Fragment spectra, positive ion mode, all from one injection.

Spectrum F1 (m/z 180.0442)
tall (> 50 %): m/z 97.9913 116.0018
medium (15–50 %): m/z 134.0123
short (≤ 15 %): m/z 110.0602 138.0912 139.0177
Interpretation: Likely calcium adduct ion: CaC6H10N3O+. Eluted at 8.6 min.

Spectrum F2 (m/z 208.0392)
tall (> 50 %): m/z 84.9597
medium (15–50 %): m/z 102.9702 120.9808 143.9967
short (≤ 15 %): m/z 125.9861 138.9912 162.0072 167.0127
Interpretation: Likely calcium adduct ion: CaC7H10N3O2+. Eluted at 7.8 min.

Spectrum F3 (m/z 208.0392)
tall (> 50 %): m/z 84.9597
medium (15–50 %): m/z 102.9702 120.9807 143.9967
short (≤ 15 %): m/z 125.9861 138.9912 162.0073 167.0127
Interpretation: Likely calcium adduct ion: CaC7H10N3O2+. Eluted at 8.4 min.

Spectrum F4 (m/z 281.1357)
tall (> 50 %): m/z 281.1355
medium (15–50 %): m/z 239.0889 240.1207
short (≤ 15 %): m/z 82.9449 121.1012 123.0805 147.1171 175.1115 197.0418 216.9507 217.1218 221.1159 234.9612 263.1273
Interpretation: Best ion formula, uncertain: C13H22NaO5+. A better scan would help confirm this. Eluted at 8.7 min.
Fragment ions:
  281.1355: precursor
  239.0889: C10H16NaO5+
  197.0418: C7H10NaO5+
  175.1115: C12H15O+
  147.1171: C11H15+
  123.0805: C8H11O+
  121.1012: C9H13+

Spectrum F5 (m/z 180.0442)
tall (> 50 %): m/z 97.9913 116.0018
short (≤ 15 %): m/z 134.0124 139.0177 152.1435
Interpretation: Likely calcium adduct ion: CaC6H10N3O+. Eluted at 9.4 min.

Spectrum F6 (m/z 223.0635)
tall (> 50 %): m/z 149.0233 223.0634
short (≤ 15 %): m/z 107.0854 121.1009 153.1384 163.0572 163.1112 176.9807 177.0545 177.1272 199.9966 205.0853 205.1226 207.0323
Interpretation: Best ion formula, uncertain: C9H19S3+. A better scan would help confirm this. Eluted at 8.1 min.

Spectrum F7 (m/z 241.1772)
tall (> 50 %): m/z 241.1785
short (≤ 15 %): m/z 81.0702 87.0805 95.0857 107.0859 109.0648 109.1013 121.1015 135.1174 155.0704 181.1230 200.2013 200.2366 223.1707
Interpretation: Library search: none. Formula: undetermined. Fragments with one fitting formula: 87.0805 C5H11O+. Eluted at 9.4 min.

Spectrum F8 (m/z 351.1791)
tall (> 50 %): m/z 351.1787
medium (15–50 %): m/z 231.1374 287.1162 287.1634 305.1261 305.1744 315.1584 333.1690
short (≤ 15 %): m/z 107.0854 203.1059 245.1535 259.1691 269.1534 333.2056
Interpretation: Best ion formula, uncertain: C19H27O6+. A better scan would help confirm this. Eluted at 7.9 min.
Fragment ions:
  351.1787: precursor
  333.1690: C19H25O5+
  315.1584: C19H23O4+
  305.1744: C18H25O4+
  287.1634: C18H23O3+
  269.1534: C18H21O2+
  259.1691: C17H23O2+
  245.1535: C16H21O2+
  231.1374: C15H19O2+
  203.1059: C13H15O2+
  107.0854: C8H11+

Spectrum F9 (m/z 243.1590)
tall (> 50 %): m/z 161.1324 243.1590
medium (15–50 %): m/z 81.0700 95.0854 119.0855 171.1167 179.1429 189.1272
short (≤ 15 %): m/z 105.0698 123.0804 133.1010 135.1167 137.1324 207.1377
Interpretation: Likely formula C13H22O4 ([M+H]+, ion C13H23O4+). Class: Fatty Acyls. Eluted at 7.8 min.
Fragment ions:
  243.1590: precursor
  207.1377: C13H19O2+
  189.1272: C13H17O+
  179.1429: C12H19O+
  171.1167: C13H15+
  161.1324: C12H17+
  137.1324: C10H17+
  135.1167: C10H15+
  133.1010: C10H13+
  123.0804: C8H11O+
  119.0855: C9H11+
  105.0698: C8H9+
  95.0854: C7H11+
  81.0700: C6H9+

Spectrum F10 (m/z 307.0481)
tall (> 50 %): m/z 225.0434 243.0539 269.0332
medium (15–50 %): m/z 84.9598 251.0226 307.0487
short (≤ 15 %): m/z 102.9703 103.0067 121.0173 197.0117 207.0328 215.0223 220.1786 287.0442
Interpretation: Likely metal adduct ion. Eluted at 8.9 min.

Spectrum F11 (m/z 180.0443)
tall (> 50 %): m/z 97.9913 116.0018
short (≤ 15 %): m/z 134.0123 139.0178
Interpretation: Likely calcium adduct ion: CaC6H10N3O+. Eluted at 8.1 min.

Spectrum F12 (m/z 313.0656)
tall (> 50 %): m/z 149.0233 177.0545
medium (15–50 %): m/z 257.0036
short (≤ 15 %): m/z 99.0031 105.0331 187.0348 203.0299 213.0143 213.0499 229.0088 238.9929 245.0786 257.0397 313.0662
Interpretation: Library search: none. Ranked ion formulas (unconfirmed): C14H18O4PS+ (score 0.50, explains 86%); C12H13N2O8+ (score 0.21, explains 87%). Precursor loses C4H8 to 257.0036. Eluted at 9.0 min.

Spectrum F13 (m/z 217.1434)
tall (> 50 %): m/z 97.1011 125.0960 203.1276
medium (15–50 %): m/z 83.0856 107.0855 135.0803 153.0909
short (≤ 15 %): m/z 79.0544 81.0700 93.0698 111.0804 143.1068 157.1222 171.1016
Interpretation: Likely Dimethyl azelate, COC(=O)CCCCCCCC(=O)OC (C11H20O4, [M+H]+). Eluted at 9.2 min.
Fragment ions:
  203.1276: C10H19O4+
  171.1016: C9H15O3+
  157.1222: C9H17O2+ (piece *CCCCCCCC(=O)OC)
  153.0909: C9H13O2+
  135.0803: C9H11O+
  125.0960: C8H13O+
  111.0804: C7H11O+
  107.0855: C8H11+
  97.1011: C7H13+
  93.0698: C7H9+
  83.0856: C6H11+
  81.0700: C6H9+
  79.0544: C6H7+
Chance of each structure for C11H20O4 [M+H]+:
  Dimethyl azelate, COC(=O)CCCCCCCC(=O)OC, p=71%
  10-Methoxy-10-oxodecanoic acid, COC(=O)CCCCCCCCC(=O)O, p=4%
  something else, p=25%

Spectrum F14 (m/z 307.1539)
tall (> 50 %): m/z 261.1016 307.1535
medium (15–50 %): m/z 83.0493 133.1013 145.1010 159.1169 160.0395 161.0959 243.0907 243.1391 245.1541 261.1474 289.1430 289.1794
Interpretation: Likely formula C17H22O5 ([M+H]+, ion C17H23O5+). Eluted at 8.0 min.
Fragment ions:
  307.1535: precursor
  289.1430: C17H21O4+
  245.1541: C16H21O2+
  161.0959: C11H13O+
  159.1169: C12H15+
  145.1010: C11H13+
  133.1013: C10H13+
  83.0493: C5H7O+
Chance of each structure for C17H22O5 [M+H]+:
  Tenulin, CC1CC2OC(=O)C3(C)C2C(OC3(C)O)C2(C)C(=O)C=CC12, p=28%
  something else, p=72%

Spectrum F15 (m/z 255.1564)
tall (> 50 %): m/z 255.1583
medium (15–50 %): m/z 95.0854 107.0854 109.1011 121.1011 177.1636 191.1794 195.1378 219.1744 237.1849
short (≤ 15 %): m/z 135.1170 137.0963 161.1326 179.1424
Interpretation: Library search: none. Formula: undetermined. Eluted at 9.2 min.

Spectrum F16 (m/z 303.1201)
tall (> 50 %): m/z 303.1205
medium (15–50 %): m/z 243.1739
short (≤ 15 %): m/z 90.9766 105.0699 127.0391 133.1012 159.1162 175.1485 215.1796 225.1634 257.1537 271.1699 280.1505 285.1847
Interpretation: Likely formula C15H20O5 ([M+Na]+, ion C15H20NaO5+). Eluted at 9.6 min.

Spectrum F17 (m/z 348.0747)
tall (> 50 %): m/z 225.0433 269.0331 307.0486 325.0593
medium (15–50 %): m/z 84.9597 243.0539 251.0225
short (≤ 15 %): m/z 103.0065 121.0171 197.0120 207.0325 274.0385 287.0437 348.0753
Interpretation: Likely metal adduct ion. Eluted at 9.0 min.

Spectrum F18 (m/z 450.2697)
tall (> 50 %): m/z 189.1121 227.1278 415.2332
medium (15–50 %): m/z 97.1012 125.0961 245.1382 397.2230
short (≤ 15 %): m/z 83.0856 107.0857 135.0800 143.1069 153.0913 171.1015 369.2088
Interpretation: Best ion formula, uncertain: C21H40NO9+. Eluted at 8.0 min.
Fragment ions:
  415.2332: C21H35O8+
  397.2230: C21H33O7+
  245.1382: C12H21O5+
  227.1278: C12H19O4+
  189.1121: C9H17O4+
  171.1015: C9H15O3+
  143.1069: C8H15O2+
  135.0800: C9H11O+
  125.0961: C8H13O+
  107.0857: C8H11+
  97.1012: C7H13+
  83.0856: C6H11+

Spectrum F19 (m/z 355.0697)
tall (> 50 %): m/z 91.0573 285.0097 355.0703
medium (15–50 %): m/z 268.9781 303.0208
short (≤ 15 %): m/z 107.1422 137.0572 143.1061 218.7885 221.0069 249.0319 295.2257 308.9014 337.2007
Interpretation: Likely siloxane background ion. Eluted at 9.6 min.

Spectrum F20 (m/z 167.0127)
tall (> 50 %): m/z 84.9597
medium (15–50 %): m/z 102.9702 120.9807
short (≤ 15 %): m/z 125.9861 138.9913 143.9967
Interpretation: Likely inorganic or metal-containing ion. Eluted at 8.1 min.

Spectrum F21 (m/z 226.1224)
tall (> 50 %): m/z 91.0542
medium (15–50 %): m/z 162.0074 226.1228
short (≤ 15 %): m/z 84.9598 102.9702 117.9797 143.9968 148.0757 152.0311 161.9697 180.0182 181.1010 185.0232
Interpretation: Best ion formula, uncertain: C15H16NO+. Eluted at 9.1 min.
Fragment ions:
  226.1228: precursor
  181.1010: C14H13+
  148.0757: C9H10NO+
  91.0542: C7H7+

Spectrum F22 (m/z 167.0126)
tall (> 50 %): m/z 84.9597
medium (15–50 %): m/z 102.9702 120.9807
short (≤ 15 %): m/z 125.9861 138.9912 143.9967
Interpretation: Likely inorganic or metal-containing ion. Eluted at 9.1 min.

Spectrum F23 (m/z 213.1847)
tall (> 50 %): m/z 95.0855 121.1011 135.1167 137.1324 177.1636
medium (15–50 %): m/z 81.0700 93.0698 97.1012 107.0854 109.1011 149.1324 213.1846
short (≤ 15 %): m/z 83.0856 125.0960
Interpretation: Likely formula C13H24O2 ([M+H]+, ion C13H25O2+). Eluted at 9.3 min.
Fragment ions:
  213.1846: precursor
  177.1636: C13H21+
  149.1324: C11H17+
  137.1324: C10H17+
  135.1167: C10H15+
  125.0960: C8H13O+
  109.1011: C8H13+
  107.0854: C8H11+
  97.1012: C7H13+
  95.0855: C7H11+
  93.0698: C7H9+
  83.0856: C6H11+
  81.0700: C6H9+

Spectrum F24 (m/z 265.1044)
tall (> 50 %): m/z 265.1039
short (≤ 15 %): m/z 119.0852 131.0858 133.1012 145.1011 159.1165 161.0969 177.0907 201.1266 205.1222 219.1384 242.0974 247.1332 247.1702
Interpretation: Best ion formula, uncertain: C12H18NaO5+. A better scan would help confirm this. Eluted at 8.7 min.

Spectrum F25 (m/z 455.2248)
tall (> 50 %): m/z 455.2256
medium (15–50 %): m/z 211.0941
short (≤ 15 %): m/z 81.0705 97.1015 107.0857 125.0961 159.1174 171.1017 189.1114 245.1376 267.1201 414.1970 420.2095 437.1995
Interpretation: Best ion formula, uncertain: C21H36NaO9+. Eluted at 7.9 min.
Fragment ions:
  455.2256: precursor
  267.1201: C12H20NaO5+
  245.1376: C12H21O5+
  211.0941: C9H16NaO4+
  189.1114: C9H17O4+
  171.1017: C9H15O3+
  159.1174: C12H15+
  125.0961: C8H13O+
  107.0857: C8H11+
  97.1015: C7H13+
  81.0705: C6H9+

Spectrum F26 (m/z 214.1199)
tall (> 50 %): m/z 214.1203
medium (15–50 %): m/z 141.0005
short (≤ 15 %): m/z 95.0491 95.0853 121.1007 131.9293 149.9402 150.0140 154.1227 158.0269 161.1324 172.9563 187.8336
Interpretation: Composition C12H17NNaO+; not identified further. This ion alone may not settle the call. Eluted at 7.8 min.

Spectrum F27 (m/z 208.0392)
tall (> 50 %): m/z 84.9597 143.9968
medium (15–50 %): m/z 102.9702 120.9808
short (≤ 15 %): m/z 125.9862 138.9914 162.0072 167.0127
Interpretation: Likely calcium adduct ion: CaC7H10N3O2+. Eluted at 9.5 min.

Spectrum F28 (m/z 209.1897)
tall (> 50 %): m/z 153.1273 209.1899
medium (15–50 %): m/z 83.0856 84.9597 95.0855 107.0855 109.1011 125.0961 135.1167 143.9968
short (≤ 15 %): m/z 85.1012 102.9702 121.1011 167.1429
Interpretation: Composition C14H25O+; not identified further. Eluted at 9.4 min.
Fragment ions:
  209.1899: precursor
  167.1429: C11H19O+
  153.1273: C10H17O+
  135.1167: C10H15+
  125.0961: C8H13O+
  121.1011: C9H13+
  109.1011: C8H13+
  107.0855: C8H11+
  95.0855: C7H11+
  85.1012: C6H13+
  83.0856: C6H11+
Chance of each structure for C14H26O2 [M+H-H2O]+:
  2,4,7,9-Tetramethyl-5-decyne-4,7-diol, CC(C)CC(C)(O)C#CC(C)(O)CC(C)C, p=30%
  something else, p=70%

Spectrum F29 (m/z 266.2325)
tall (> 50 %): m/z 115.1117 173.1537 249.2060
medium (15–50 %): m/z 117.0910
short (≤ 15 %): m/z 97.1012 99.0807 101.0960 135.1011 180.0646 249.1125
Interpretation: Likely Tri(propylene glycol) butyl ether, CCCCOCC(C)OCC(C)OCC(C)O (C13H28O4, [M+NH4]+). Class: Organooxygen compounds. Eluted at 8.1 min.
Fragment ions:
  249.2060: C13H29O4+
  173.1537: C10H21O2+ (piece *C(C)COC(C)COCCCC)
  117.0910: C6H13O2+ (piece *CC(C)OCC(C)O)
  115.1117: C7H15O+ (piece *C(C)COCCCC)
  97.1012: C7H13+
Chance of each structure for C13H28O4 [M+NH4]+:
  Tri(propylene glycol) butyl ether, CCCCOCC(C)OCC(C)OCC(C)O, p=71%
  3-[3-(3-butoxypropoxy)propoxy]propan-1-ol, CCCCOCCCOCCCOCCCO, p=8%
  something else, p=21%

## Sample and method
Source given for the study: environmental samples
MS platform: Q Exactive
Preparation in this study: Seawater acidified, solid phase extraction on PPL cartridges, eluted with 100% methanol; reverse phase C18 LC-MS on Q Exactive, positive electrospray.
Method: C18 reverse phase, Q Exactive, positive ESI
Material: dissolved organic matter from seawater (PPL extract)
Extract: solid phase extraction (PPL), methanol
Data set: Lab ETNP 2017 and 2018
